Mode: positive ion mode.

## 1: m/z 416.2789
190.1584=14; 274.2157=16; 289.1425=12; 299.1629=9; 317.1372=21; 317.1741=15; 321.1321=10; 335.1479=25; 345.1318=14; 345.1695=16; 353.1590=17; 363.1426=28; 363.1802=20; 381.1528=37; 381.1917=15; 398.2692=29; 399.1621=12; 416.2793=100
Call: Losses from the precursor: H2O to 398.2692. Main product ions: 398.2692 C25H36NO3+, 317.1741 C19H25O4+, 299.1629 C19H23O3+, 289.1425 C17H21O4+, 274.2157 C18H28NO+, 190.1584 C13H20N+. Ion formula probably C25H38NO4+. Eluted at 5.5 min.

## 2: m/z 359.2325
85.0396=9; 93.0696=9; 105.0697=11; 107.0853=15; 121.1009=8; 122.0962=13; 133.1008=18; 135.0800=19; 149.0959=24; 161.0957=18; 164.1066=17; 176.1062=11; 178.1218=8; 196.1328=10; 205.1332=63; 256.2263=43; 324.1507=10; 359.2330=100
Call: Main product ions: 205.1332 C12H17N2O+, 149.0959 C10H13O+, 135.0800 C9H11O+. Ion C21H31N2O3+, likely [M+H]+ of C21H30N2O3; structure open. Eluted at 5.5 min.

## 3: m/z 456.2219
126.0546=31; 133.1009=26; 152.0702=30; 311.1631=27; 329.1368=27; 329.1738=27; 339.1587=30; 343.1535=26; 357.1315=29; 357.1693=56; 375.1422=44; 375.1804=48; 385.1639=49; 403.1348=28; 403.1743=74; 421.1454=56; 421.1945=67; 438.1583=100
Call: Fragments: 403.1743 C22H27O7+, 385.1639 C22H25O6+, 375.1804 C21H27O6+, 375.1422 C20H23O7+, 357.1693 C21H25O5+, 339.1587 C21H23O4+. Composition C22H34NO9+; not identified further. Eluted at 5.5 min.

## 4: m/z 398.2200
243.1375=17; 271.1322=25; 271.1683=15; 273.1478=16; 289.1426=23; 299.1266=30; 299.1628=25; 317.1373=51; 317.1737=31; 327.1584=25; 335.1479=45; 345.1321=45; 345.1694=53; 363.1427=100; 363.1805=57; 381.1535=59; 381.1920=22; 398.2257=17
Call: Losses from the precursor: NH3 to 381.1920. Eluted at 5.6 min.

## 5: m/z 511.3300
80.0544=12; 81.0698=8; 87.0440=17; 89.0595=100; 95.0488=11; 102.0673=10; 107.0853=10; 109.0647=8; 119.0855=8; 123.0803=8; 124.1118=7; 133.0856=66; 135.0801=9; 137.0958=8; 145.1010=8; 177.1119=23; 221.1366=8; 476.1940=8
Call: Small ions: 95.0488 C6H7O+, 89.0595 C4H9O2+, 87.0440 C4H7O2+. Often a marker: 89.0595 (polyethylene glycol unit); isomers are possible. Eluted at 5.6 min.

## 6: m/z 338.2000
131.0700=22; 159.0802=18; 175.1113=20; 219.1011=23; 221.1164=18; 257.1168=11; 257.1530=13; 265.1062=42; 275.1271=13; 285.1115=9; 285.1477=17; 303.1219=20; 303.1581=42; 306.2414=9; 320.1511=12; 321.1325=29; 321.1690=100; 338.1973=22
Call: Small ions: 131.0700 C6H11O3+. Eluted at 5.6 min.

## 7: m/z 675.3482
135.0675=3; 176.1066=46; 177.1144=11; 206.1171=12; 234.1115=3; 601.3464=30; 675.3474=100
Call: Losses from the precursor: C2H2O3 to 601.3464. Candidate ion formulas, none certain: C35H51N2O11+ (100% of fragment height). Eluted at 5.6 min.

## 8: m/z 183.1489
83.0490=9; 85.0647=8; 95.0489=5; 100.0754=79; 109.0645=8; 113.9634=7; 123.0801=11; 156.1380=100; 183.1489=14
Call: Losses from the precursor: HCN to 156.1380. Fragments: 156.1380 C9H18NO+, 100.0754 C5H10NO+. Ion C10H19N2O+, likely [M+H]+ of C10H18N2O; structure open. Eluted at 5.6 min.

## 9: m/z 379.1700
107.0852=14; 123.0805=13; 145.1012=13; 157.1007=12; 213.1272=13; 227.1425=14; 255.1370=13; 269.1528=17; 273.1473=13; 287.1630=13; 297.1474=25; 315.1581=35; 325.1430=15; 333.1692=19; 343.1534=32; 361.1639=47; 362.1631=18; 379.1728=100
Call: Small ions: 157.1007 C12H13+, 123.0805 C8H11O+, 107.0852 C8H11+. Eluted at 5.7 min.

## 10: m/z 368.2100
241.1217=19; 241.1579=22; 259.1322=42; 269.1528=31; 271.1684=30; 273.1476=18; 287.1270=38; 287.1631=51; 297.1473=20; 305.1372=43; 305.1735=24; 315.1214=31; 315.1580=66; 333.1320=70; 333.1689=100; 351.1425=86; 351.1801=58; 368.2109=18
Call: Unknown. Eluted at 5.7 min.

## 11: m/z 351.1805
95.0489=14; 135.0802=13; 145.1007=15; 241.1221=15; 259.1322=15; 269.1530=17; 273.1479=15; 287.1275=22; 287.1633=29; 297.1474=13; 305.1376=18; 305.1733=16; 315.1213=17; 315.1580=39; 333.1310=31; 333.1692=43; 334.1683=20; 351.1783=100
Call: Losses from the precursor: H2O to 333.1692, 2 H2O to 315.1580, C2H6O to 305.1376, CH2O2 + H2O to 287.1633. Fragments: 333.1692 C19H25O5+, 315.1580 C19H23O4+. Ion C19H27O6+, likely [M+H]+ of C19H26O6; structure open. Eluted at 5.8 min.

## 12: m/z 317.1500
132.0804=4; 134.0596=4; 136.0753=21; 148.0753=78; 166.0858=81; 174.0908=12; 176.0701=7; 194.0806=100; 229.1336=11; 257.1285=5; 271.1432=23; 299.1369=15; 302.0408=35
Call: Losses from the precursor: CH2O2 to 271.1432. Main product ions: 271.1432 C16H19N2O2+, 194.0806 C10H12NO3+, 166.0858 C9H12NO2+, 148.0753 C9H10NO+. Ion C17H21N2O4+, likely [M+H]+ of C17H20N2O4; structure open. Eluted at 5.8 min.
Possible structures for C17H20N2O4 [M+H]+ (probability): Cc1c(C=O)[nH]c(Cc2[nH]c(C=O)c(C)c2CCC(=O)O)c1C (in silico) 13%; Cc1c(C=O)[nH]c(Cc2[nH]c(C=O)c(CCC(=O)O)c2C)c1C (in silico) 3%; something else 84%

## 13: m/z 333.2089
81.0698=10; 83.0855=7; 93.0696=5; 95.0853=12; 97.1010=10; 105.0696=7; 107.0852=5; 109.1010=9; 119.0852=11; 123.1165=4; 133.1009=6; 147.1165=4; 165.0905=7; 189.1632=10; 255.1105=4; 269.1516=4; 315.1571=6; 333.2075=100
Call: Small ions: 119.0852 C9H11+, 95.0853 C7H11+, 81.0698 C6H9+. Candidate ion formulas, none certain: C17H33O4S+ (83% of fragment height). If right, neutral C17H32O4S, [M+H]+. Eluted at 5.8 min.

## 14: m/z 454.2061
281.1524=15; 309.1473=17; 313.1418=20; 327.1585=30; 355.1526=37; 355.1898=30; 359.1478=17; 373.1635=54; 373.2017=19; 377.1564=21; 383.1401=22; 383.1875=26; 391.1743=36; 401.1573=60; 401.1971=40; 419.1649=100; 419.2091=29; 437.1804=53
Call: Losses from the precursor: NH3 to 437.1804. Fragments: 437.1804 C22H29O9+, 401.1573 C22H25O7+, 391.1743 C21H27O7+, 373.1635 C21H25O6+, 355.1526 C21H23O5+, 327.1585 C20H23O4+. Ion C22H32NO9+, likely [M+NH4]+ of C22H28O9; structure open. Eluted at 5.8 min.

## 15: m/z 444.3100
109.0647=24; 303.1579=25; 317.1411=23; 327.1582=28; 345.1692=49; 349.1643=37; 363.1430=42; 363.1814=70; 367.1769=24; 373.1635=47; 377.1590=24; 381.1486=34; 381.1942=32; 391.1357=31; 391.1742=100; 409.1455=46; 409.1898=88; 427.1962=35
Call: Small ions: 109.0647 C7H9O+. Eluted at 5.9 min.

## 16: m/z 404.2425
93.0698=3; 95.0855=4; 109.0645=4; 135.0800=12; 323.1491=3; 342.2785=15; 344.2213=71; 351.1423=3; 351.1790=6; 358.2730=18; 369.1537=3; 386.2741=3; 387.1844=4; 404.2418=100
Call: Losses from the precursor: C2H4O2 to 344.2213. Fragment formulas: 344.2213 C21H30NO3+, 135.0800 C9H11O+, 109.0645 C7H9O+. Ion C23H34NO5+, likely [M+H]+ of C23H33NO5; structure open. Eluted at 5.9 min.

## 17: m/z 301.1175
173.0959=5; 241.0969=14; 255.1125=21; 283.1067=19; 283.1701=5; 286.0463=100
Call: Losses from the precursor: H2O to 283.1067, CH2O2 to 255.1125, C2H4O2 to 241.0969. Composition C16H17N2O4+; not identified further. A better scan would help confirm this. Eluted at 6.0 min.

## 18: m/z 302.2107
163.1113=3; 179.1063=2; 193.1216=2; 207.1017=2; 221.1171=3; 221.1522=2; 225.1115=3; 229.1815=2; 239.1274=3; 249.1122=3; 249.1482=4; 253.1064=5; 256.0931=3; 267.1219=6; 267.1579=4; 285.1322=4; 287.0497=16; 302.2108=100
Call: Small ions: 163.1113 C11H15O+. Eluted at 6.0 min.

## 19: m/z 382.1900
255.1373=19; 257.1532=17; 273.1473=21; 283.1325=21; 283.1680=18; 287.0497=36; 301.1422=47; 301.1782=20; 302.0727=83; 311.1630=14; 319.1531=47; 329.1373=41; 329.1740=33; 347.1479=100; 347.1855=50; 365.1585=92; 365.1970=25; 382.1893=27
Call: Likely metal adduct ion. Eluted at 6.0 min.

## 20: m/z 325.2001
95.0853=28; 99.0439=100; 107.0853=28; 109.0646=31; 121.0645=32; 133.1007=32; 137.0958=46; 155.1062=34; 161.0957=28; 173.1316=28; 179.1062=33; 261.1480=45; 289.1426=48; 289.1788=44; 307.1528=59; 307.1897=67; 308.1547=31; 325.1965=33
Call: Losses from the precursor: H2O to 307.1897, 2 H2O to 289.1788. Main product ions: 307.1897 C18H27O4+, 261.1480 C16H21O3+, 137.0958 C9H13O+, 99.0439 C5H7O2+. Ion C18H29O5+, likely [M+H]+ of C18H28O5; structure open. Eluted at 6.0 min.

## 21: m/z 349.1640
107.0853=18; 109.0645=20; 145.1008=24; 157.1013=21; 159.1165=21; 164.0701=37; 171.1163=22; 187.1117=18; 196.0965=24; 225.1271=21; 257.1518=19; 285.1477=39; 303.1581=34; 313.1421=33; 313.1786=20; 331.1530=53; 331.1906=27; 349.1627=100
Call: Losses from the precursor: H2O to 331.1530, 2 H2O to 313.1421, CH2O2 to 303.1581, CH2O2 + H2O to 285.1477. Fragments: 331.1530 C19H23O5+, 303.1581 C18H23O4+, 285.1477 C18H21O3+. Ion C19H25O6+, likely [M+H]+ of C19H24O6; structure open. Eluted at 6.0 min.

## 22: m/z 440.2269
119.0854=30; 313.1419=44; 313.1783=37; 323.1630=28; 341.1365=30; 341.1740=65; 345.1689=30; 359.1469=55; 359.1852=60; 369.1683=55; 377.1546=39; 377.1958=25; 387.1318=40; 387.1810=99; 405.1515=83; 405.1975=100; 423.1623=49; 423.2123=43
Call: Fragments: 387.1810 C22H27O6+, 359.1852 C21H27O5+, 341.1740 C21H25O4+. Ion C22H34NO8+, likely [M+NH4]+ of C22H30O8; structure open. Eluted at 6.0 min.

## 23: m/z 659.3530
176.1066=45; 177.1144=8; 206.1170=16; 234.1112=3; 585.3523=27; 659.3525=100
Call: Losses from the precursor: C2H2O3 to 585.3523. Candidate ion formulas, none certain: C35H51N2O10+ (94% of fragment height). Eluted at 6.1 min.

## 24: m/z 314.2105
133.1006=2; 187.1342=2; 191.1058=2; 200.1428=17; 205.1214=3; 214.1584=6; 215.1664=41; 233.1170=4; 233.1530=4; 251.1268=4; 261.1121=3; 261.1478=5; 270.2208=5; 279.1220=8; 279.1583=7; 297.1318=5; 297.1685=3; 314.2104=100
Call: Losses from the precursor: CO2 to 270.2208. Assigned ions: 270.2208 C19H28N+, 233.1530 C15H21O2+, 214.1584 C15H20N+, 200.1428 C14H18N+. Ion C20H28NO2+, likely [M+H]+ of C20H27NO2; structure open. Eluted at 6.1 min.

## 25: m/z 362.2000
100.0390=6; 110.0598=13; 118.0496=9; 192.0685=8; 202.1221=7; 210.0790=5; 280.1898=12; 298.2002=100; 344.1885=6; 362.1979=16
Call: Small ions: 118.0496 C4H8NO3+, 110.0598 C6H8NO+, 100.0390 C4H6NO2+. Candidate ion formulas, none certain: C17H32NO5S+ (92% of fragment height). Eluted at 6.1 min.
